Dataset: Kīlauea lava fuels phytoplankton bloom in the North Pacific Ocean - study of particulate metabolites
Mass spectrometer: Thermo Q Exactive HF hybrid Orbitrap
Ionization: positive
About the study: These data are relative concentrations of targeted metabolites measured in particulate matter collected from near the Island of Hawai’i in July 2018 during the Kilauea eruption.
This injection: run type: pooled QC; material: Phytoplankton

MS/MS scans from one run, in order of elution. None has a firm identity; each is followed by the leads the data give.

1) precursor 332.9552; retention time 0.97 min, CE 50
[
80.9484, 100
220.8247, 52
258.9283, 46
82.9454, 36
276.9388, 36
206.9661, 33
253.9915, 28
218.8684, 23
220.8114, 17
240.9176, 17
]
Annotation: Likely inorganic or metal-containing ion. Estimated probability 0.65.

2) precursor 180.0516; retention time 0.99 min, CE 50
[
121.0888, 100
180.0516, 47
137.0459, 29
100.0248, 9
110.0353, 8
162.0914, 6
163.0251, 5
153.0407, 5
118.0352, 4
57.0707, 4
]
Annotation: C6H6N5O2+; most likely C6H5N5O2 as [M+H]+. No structure assigned. The spectrum may be mixed.

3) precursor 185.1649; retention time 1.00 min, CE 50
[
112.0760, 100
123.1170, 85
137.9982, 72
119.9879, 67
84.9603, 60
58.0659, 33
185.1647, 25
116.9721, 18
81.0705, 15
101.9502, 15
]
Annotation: C10H21N2O+; most likely C10H17NO as [M+NH4]+. No structure assigned. The spectrum may be mixed.
